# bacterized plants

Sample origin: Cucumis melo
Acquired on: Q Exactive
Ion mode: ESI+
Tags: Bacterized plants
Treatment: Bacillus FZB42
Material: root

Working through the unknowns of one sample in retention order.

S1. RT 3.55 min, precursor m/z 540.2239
91.054 (3), 119.049 (11, C8H7O+), 121.028 (3), 137.060 (74, C8H9O2+), 147.044 (100, C9H7O2+), 148.047 (1), 151.039 (6, C8H7O3+), 153.055 (1), 157.065 (2), 171.081 (1), 173.060 (2), 175.076 (2), 187.076 (2), 189.091 (5, C12H13O2+), 199.076 (2), 203.070 (1), 217.086 (2), 235.097 (5, C13H15O4+), 259.075 (1), 263.107 (2), 291.102 (21, C19H15O3+), 308.105 (1), 309.111 (2), 311.127 (5, C19H19O4+), 323.128 (14, C20H19O4+), 341.137 (3), 357.134 (1), 358.138 (2)
Result: Tentative composition C29H34NO9+.

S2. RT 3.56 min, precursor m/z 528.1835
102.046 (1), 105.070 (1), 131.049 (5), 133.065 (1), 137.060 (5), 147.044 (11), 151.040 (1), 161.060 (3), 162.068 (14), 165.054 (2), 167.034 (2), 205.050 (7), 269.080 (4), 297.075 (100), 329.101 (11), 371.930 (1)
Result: Formula candidates: C25H31NNaO10+, score 0.25.

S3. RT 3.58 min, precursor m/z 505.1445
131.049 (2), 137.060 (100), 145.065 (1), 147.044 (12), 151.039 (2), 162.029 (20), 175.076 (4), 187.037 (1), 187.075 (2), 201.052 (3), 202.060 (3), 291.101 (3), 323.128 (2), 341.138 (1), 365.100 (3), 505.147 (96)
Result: Unknown.

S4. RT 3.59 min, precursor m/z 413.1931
103.136 (2), 107.049 (5, C7H7O+), 121.028 (3, C7H5O2+), 137.060 (3, C8H9O2+), 147.044 (12, C9H7O2+), 151.039 (3, C8H7O3+), 159.042 (4, C8H8NaO2+), 168.868 (2), 186.212 (2), 249.076 (10, C13H13O5+), 380.123 (5), 413.194 (100, precursor)
Result: Tentative composition C22H30NaO6+.

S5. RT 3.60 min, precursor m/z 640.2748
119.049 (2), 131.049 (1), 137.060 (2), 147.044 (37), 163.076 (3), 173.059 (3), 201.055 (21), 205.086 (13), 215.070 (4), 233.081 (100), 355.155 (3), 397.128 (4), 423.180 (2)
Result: Formula candidates: C34H42NO11+, score 0.33.

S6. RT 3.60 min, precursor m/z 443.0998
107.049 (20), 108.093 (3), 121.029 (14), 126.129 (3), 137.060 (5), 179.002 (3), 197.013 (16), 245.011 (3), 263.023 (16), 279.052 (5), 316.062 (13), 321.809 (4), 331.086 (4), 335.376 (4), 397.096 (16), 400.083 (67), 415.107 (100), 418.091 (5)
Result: Formula candidates: C19H23O10S+, score 0.56; C18H20N4NaO6S+, score 0.10. Top candidate: [M+H]+ of C19H22O10S. Under C19H23O10S+: assigned ions: 415.107 C18H23O9S+, 397.096 C18H21O8S+, 279.052 C10H15O7S+, 263.023 C9H11O7S+, 197.013 C5H9O6S+, 137.060 C8H9O2+, 121.029 C7H5O2+, 107.049 C7H7O+.

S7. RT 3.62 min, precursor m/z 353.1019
107.049 (7, C7H7O+), 121.029 (11, C7H5O2+), 137.060 (7, C8H9O2+), 145.065 (3), 151.039 (9, C8H7O3+), 229.050 (86, C13H9O4+), 233.059 (6), 250.063 (3), 261.056 (4, C17H9O3+ (C3H8O3 lost)), 262.063 (2), 265.086 (7, C17H13O3+ (C3H4O3 lost)), 277.086 (4, C18H13O3+ (C2H4O3 lost)), 278.057 (9, C17H10O4+•), 279.064 (2), 292.073 (10, C18H12O4+•), 293.081 (42, C18H13O4+ (C2H4O2 lost)), 295.058 (2), 306.051 (2), 307.094 (2), 309.112 (6, C19H17O4+ (CO2 lost)), 310.082 (4), 320.067 (2), 321.076 (23, C19H13O5+ (CH4O lost)), 322.084 (3), 325.109 (3), 335.091 (11, C20H15O5+ (H2O lost)), 338.078 (12, C19H14O6+•), 353.102 (100, precursor)
Result: C20H17O6+; most likely C20H16O6 as [M+H]+. No structure assigned.
Chance of each structure for C20H16O6 [M+H]+: 0.09 COC1=C(c2ccc(OC)cc2O)C(=O)C=C(c2ccc(O)cc2)C1=O (in silico) | 0.06 COc1cc(C2=CC(=O)C=C(c3ccc(O)c(OC)c3)C2=O)ccc1O | 0.85 other

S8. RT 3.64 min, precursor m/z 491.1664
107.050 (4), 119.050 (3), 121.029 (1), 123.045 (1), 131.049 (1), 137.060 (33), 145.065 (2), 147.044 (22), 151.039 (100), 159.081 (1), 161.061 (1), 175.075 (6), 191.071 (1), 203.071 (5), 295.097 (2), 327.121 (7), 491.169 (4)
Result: Formula candidates: C26H28NaO8+, score 0.31.

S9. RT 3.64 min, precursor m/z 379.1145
151.039 (32, C8H7O3+), 175.053 (3), 188.015 (3), 191.072 (5), 379.116 (100, precursor)
Result: C20H20NaO6+; most likely C20H20O6 as [M+Na]+. No structure assigned. This ion alone may not settle the call.

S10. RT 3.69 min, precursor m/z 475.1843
91.054 (1), 107.049 (100, C7H7O+), 119.049 (5, C8H7O+), 121.029 (4), 121.065 (1), 131.049 (1), 133.065 (2), 137.060 (90, C8H9O2+), 145.065 (25, C10H9O+), 147.044 (17, C9H7O2+), 151.039 (4), 157.065 (1), 159.080 (1), 175.075 (9, C11H11O2+), 187.075 (4, C12H11O2+), 261.090 (1), 293.117 (1), 311.127 (4)
Result: Tentative composition C21H31O12+.

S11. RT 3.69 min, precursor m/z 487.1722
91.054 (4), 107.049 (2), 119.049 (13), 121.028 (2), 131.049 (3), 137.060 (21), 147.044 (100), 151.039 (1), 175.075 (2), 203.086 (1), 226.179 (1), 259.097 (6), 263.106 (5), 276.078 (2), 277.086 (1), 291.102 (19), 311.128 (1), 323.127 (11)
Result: Formula candidates: C24H27N2O9+, score 0.46; C27H28NaO7+, score 0.16.

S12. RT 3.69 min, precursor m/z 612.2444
91.054 (2), 105.070 (8, C8H9+), 107.049 (5, C7H7O+), 119.049 (7, C8H7O+), 121.029 (2), 129.070 (2), 131.049 (1), 133.065 (12, C9H9O+), 137.060 (23, C8H9O2+), 145.065 (2), 147.044 (100, C9H7O2+), 157.066 (1), 161.060 (40, C10H9O2+), 162.067 (14, C10H10O2+•), 174.067 (1), 175.076 (3), 187.077 (1), 189.054 (1), 189.091 (4, C12H13O2+), 213.089 (1), 219.102 (1), 233.081 (2), 241.164 (1), 249.112 (2), 271.097 (5, C16H15O4+), 289.107 (24, C16H17O5+), 381.133 (7, C22H21O6+), 395.149 (5, C23H23O6+)
Result: C32H38NO11+; most likely C32H34O11 as [M+NH4]+. No structure assigned.

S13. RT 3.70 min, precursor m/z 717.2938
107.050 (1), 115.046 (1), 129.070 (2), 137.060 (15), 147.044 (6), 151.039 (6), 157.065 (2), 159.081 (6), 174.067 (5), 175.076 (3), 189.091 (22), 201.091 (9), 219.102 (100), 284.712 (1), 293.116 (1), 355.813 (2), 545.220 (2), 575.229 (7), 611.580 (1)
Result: Formula candidates: C28H49N2O19+, score 0.48; C40H45O12+, score 0.11.

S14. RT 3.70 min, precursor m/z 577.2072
91.054 (3), 107.049 (10, C7H7O+), 110.042 (2), 119.049 (11, C8H7O+), 133.065 (13, C9H9O+), 137.060 (12, C8H9O2+), 145.065 (3), 147.044 (100, C9H7O2+), 157.065 (4), 161.060 (10, C10H9O2+), 162.068 (4), 175.075 (4), 288.850 (2), 289.106 (16, C16H17O5+), 482.299 (5)
Result: Tentative composition C32H33O10+.

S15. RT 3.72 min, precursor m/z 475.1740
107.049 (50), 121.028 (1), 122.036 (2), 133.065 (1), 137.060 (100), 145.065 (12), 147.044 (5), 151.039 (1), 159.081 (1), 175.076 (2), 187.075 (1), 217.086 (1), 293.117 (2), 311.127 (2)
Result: Formula candidates: C28H27O7+, score 0.27. Fragments with one fitting formula: 107.049 C7H7O+.

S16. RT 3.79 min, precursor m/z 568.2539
119.049 (10, C8H7O+), 131.049 (6, C9H7O+), 137.060 (59, C8H9O2+), 147.044 (100, C9H7O2+), 151.039 (35, C8H7O3+), 162.800 (5), 175.076 (19, C11H11O2+), 179.071 (7, C10H11O3+), 189.091 (7, C12H13O2+), 217.086 (7, C13H13O3+), 240.844 (4), 259.263 (4), 268.749 (4), 270.703 (4), 291.099 (7), 341.138 (43, C20H21O5+), 359.150 (20, C20H23O6+), 383.436 (5)
Result: Tentative composition C31H38NO9+.

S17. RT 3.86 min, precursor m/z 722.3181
91.054 (4), 119.049 (9, C8H7O+), 131.049 (11, C9H7O+), 137.060 (44, C8H9O2+), 147.044 (100, C9H7O2+), 149.059 (1), 151.075 (4), 161.060 (9, C10H9O2+), 163.075 (9, C10H11O2+), 175.076 (10, C11H11O2+), 189.091 (4, C12H13O2+), 201.091 (2), 203.107 (2), 219.102 (2), 227.107 (2), 239.130 (1), 261.093 (2), 265.087 (1), 293.116 (4, C19H17O3+), 297.112 (6, C18H17O4+), 299.127 (5, C18H19O4+), 311.126 (4), 329.138 (1), 349.143 (1), 363.158 (2), 381.168 (2), 487.213 (1), 559.427 (1)
Result: Tentative composition C39H48NO12+.

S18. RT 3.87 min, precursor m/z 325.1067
107.049 (3), 121.028 (2), 137.060 (5, C8H9O2+), 141.055 (1), 151.039 (100, C8H7O3+), 151.074 (2), 163.076 (4, C10H11O2+), 187.075 (1), 191.070 (1), 201.054 (22, C12H9O3+), 325.107 (16, precursor)
Result: C19H17O5+; most likely C19H16O5 as [M+H]+. No structure assigned.

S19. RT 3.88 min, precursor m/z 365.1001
91.054 (4), 119.049 (11, C8H7O+), 147.044 (100, C9H7O2+), 201.091 (4, C13H13O2+), 365.100 (14, precursor)
Result: Tentative composition C19H18NaO6+.
